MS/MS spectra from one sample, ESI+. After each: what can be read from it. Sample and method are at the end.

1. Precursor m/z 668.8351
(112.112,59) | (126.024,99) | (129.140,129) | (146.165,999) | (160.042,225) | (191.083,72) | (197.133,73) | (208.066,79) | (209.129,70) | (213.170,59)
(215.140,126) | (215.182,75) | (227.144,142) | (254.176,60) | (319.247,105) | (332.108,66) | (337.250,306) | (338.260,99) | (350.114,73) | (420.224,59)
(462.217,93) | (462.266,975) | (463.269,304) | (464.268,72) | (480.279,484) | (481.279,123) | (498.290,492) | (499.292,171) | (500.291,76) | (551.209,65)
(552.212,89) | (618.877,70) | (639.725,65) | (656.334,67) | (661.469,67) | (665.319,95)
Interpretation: Low-mass fragments fit 146.165 C7H20N3+, 129.140 C7H17N2+, 112.112 C7H14N+. Elutes at 200 s.

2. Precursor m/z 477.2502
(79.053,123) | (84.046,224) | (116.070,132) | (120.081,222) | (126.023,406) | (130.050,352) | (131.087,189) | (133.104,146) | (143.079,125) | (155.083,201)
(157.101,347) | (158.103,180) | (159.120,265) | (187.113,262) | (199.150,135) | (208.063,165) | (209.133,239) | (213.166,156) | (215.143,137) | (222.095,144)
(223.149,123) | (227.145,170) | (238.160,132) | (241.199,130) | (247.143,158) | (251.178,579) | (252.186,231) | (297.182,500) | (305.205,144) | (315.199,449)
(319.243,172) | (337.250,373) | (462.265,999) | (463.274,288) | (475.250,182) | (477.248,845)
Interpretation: Mass differences fit C6H10O5 to 315.199. Low-mass fragments fit 120.081 C8H10N+, 116.070 C5H10NO2+, 84.046 C4H6NO+. Commonly read as 120.081 (phenylalanine immonium), 84.046 (glutamate or glutamine fragment), though other structures fit. Elutes at 207 s.

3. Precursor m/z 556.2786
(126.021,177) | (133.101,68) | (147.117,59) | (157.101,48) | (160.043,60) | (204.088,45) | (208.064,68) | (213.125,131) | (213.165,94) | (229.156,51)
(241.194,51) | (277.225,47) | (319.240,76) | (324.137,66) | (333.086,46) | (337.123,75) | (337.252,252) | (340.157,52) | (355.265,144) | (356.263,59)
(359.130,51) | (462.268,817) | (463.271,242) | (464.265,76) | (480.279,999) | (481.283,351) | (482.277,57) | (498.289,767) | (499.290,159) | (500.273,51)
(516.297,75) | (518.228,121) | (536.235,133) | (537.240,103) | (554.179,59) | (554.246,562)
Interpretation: Low-mass fragments fit 147.117 C11H15+, 133.101 C10H13+. Elutes at 222 s.

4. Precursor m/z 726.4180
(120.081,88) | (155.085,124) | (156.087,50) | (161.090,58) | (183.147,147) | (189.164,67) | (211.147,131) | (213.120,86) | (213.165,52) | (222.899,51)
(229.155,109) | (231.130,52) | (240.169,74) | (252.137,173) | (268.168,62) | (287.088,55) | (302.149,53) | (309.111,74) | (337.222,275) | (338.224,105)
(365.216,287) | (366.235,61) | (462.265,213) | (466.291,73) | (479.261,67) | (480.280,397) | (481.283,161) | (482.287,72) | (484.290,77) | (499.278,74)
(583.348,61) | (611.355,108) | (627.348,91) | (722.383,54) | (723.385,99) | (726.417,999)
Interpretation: Low-mass fragments fit 161.090 C6H13N2O3+. Tentative formulas, best first: C32H56N9O10+ (score 0.14, explains 100%). Elutes at 225 s.

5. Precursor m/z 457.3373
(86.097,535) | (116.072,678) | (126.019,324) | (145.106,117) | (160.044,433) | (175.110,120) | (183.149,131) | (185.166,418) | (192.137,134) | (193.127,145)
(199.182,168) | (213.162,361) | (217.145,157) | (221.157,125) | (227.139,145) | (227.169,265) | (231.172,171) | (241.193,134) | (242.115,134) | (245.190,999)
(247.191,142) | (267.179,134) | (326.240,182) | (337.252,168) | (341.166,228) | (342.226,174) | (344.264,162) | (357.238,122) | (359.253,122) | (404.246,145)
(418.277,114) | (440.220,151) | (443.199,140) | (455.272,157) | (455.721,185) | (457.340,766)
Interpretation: Likely formula C23H44N4O5 ([M+H]+, ion C23H45N4O5+). A better scan would help confirm this. Elutes at 233 s.
Annotated peaks: m/z 457.340 C23H45N4O5+ (precursor) | m/z 359.253 C18H35N2O5+ (loss of C5H10N2) | m/z 357.238 C18H33N2O5+ | m/z 342.226 C18H32NO5+ | m/z 326.240 C17H32N3O3+ | m/z 245.190 C17H25O+ | m/z 242.115 C10H16N3O4+ | m/z 227.139 C11H19N2O3+ | m/z 199.182 C11H23N2O+ | m/z 192.137 C12H18NO+ | m/z 185.166 C10H21N2O+ | m/z 183.149 C10H19N2O+ | m/z 126.019 C5H4NO3+ | m/z 116.072 C5H10NO2+ | m/z 86.097 C5H12N+

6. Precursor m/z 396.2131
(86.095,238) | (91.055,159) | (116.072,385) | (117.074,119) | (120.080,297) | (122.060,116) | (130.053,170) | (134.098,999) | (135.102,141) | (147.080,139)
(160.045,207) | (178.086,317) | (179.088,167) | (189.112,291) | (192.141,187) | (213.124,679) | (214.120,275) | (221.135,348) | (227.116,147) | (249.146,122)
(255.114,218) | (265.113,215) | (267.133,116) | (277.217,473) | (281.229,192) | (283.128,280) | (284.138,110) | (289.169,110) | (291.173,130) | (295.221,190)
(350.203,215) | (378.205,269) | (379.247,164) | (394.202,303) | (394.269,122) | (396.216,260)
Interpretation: Low-mass fragments fit 116.072 C5H10NO2+, 86.095 C5H12N+. Commonly read as 86.095 (leucine or isoleucine immonium), though other structures fit. Elutes at 239 s.

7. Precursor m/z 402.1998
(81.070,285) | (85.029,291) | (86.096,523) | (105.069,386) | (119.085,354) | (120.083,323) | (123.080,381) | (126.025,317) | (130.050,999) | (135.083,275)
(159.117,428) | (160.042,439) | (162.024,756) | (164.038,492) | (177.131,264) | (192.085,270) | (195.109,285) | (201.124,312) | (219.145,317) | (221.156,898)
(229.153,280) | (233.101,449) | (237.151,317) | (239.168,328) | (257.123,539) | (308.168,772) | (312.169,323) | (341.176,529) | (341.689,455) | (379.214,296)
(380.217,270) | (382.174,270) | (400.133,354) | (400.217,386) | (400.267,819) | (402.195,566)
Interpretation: Low-mass fragments fit 159.117 C12H15+, 86.096 C5H12N+, 85.029 C4H5O2+, 81.070 C6H9+. Commonly read as 86.096 (leucine or isoleucine immonium), though other structures fit. Elutes at 247 s.

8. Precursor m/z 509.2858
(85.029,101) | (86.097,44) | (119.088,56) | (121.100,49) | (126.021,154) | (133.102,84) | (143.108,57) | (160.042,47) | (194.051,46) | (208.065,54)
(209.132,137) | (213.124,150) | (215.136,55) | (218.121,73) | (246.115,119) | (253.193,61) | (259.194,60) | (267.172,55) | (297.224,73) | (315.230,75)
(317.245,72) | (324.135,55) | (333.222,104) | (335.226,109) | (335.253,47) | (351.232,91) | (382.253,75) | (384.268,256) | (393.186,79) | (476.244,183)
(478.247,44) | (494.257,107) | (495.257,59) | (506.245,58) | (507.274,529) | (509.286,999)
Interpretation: Best ion formula, uncertain: C23H45N2O8S+. A better scan would help confirm this. Elutes at 248 s.
Ranked candidates for C23H44N2O8S [M+H]+: C[N+](C)(C)CC(CC(=O)[O-])OC(=O)CCCCCCCCCCCCC(=O)NCCS(=O)(=O)O (in silico): 10% | other: 90%
Annotated peaks: m/z 509.286 C23H45N2O8S+ (precursor) | m/z 393.186 C20H29N2O4S+ | m/z 335.226 C17H35O4S+ | m/z 246.115 C11H20NO3S+ | m/z 218.121 C10H20NO2S+ | m/z 213.124 C10H17N2O3+ | m/z 208.065 C7H14NO4S+ | m/z 160.042 C6H10NO2S+ | m/z 143.108 C8H15O2+ | m/z 133.102 C10H13+ | m/z 126.021 C2H8NO3S+ | m/z 121.100 C9H13+ | m/z 119.088 C6H15S+ | m/z 86.097 C5H12N+ | m/z 85.029 C4H5O2+

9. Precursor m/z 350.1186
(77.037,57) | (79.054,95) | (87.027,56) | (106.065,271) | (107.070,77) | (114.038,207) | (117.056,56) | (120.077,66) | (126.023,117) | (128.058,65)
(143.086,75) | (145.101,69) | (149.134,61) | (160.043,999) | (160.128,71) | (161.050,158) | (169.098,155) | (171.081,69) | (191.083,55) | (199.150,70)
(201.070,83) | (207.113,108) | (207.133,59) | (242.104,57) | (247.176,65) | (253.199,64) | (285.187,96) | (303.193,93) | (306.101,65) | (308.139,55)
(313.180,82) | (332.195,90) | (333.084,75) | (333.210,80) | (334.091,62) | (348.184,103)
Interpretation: [M+H]+ of C16H19N3O4S; a weak lead is Ampicillin, CC1(C)SC2C(NC(=O)C(N)c3ccccc3)C(=O)N2C1C(=O)O or something close to it. Elutes at 250 s.
Ranked candidates for C16H19N3O4S [M+H]+: Ampicillin, CC1(C)SC2C(NC(=O)C(N)c3ccccc3)C(=O)N2C1C(=O)O: 57% | CC1(C)SC2C(NC(=O)CNc3ccccc3)C(=O)N2C1C(=O)O: 3% | other: 40%
Annotated peaks: m/z 207.113 C11H15N2O2+ | m/z 201.070 C8H13N2O2S+ | m/z 199.150 C15H19+ | m/z 191.083 C10H11N2O2+ | m/z 171.081 C12H11O+ | m/z 169.098 C8H13N2O2+ | m/z 160.043 C6H10NO2S+ | m/z 149.134 C11H17+ | m/z 145.101 C11H13+ | m/z 143.086 C11H11+ | m/z 126.023 C2H8NO3S+ | m/z 120.077 C3H10N3O2+ | m/z 117.056 C5H9O3+ | m/z 114.038 C5H8NS+ | m/z 106.065 C7H8N+ | m/z 87.027 C4H7S+ | m/z 79.054 C6H7+ | m/z 77.037 C6H5+

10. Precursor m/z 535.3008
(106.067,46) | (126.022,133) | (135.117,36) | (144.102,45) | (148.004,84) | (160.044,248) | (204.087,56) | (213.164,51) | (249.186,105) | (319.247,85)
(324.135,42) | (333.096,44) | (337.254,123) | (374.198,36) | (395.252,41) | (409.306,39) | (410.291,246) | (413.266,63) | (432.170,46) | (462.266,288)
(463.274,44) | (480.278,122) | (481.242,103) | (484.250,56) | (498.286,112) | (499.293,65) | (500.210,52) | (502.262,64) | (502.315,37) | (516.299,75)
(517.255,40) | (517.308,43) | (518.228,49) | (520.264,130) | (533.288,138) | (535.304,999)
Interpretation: Best ion formula, uncertain: C25H47N2O8S+. A better scan would help confirm this. Elutes at 264 s.
Ranked candidates for C25H46N2O8S [M+H]+: C[N+](C)(C)CC(CC(=O)[O-])OC(=O)CCCCCCCC=CCCCCCC(=O)NCCS(=O)(=O)O (in silico): 11% | other: 89%
Annotated peaks: m/z 535.304 C25H47N2O8S+ (precursor) | m/z 463.274 C23H43O7S+ (loss of C2H4N2O) | m/z 395.252 C21H35N2O5+ | m/z 374.198 C18H32NO5S+ | m/z 333.096 C14H21O7S+ | m/z 213.164 C16H21+ | m/z 204.087 C8H14NO5+ | m/z 160.044 C6H10NO2S+ | m/z 144.102 C7H14NO2+ | m/z 135.117 C10H15+ | m/z 126.022 C2H8NO3S+

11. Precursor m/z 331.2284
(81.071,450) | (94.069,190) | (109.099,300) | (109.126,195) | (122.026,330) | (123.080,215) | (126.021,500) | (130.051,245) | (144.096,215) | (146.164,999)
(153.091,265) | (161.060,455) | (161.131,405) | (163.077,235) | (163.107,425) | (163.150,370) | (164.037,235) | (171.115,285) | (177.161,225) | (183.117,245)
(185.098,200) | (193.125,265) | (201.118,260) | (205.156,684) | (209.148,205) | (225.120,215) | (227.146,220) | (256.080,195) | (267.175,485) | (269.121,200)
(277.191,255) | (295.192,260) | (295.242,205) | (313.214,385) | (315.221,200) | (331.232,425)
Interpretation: Best ion formula, uncertain: C21H31O3+. A better scan would help confirm this. Some main peaks are unassigned, so the spectrum may be mixed. Elutes at 269 s.

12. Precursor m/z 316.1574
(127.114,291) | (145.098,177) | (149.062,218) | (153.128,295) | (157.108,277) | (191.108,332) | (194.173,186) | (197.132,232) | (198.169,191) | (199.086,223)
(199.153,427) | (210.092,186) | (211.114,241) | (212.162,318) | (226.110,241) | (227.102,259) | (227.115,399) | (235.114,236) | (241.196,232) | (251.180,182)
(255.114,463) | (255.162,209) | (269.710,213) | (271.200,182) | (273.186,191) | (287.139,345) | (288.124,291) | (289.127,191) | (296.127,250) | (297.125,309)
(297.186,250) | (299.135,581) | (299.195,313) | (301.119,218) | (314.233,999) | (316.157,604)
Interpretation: Mass differences fit C2H4 to 288.124. Elutes at 270 s.

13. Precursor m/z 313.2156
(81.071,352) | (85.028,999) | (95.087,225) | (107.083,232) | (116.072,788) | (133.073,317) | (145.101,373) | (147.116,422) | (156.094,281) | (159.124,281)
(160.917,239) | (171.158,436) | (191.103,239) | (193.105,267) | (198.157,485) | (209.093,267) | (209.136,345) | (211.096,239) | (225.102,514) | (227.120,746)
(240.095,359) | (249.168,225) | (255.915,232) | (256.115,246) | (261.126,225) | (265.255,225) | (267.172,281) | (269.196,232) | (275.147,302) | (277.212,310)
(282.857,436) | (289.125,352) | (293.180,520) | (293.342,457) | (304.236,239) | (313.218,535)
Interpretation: Best ion formula, uncertain: C21H29O2+. Some main peaks are unassigned, so the spectrum may be mixed. Elutes at 270 s.

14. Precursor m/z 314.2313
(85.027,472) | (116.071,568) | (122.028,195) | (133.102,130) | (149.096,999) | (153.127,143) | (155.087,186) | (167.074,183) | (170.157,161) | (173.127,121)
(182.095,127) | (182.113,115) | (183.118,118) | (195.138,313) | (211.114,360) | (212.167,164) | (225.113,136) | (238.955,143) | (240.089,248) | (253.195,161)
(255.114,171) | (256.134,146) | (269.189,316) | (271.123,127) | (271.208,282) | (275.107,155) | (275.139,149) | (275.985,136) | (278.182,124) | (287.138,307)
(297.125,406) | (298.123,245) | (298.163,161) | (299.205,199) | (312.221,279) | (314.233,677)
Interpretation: Best ion formula, uncertain: C17H32NO4+. A better scan would help confirm this. Some main peaks are unassigned, so the spectrum may be mixed. Elutes at 274 s.

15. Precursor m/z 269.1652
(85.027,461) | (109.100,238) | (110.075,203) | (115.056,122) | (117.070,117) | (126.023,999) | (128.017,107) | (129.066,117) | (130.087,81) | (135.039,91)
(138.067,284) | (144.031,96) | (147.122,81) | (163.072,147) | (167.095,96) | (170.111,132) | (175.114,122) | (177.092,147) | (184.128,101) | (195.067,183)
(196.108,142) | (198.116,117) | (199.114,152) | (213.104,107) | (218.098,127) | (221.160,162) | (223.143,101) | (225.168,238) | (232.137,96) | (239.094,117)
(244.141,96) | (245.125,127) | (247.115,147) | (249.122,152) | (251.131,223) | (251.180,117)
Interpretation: Mass differences fit CH4S to 221.160, C4H8 to 213.104. Low-mass fragments fit 117.070 C9H9+. Elutes at 285 s.

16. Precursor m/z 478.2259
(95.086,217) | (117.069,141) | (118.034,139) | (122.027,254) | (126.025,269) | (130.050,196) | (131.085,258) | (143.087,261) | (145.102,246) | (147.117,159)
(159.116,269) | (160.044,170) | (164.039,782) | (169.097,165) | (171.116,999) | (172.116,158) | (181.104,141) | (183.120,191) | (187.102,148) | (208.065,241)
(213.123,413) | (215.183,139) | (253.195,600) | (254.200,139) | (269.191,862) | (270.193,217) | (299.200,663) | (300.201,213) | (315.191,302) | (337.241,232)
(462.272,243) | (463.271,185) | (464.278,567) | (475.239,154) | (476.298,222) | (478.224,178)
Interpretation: Low-mass fragments fit 95.086 C7H11+. Elutes at 287 s.

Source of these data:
Organism or sample type: Mus musculus
Acquired on: maXis
Preparation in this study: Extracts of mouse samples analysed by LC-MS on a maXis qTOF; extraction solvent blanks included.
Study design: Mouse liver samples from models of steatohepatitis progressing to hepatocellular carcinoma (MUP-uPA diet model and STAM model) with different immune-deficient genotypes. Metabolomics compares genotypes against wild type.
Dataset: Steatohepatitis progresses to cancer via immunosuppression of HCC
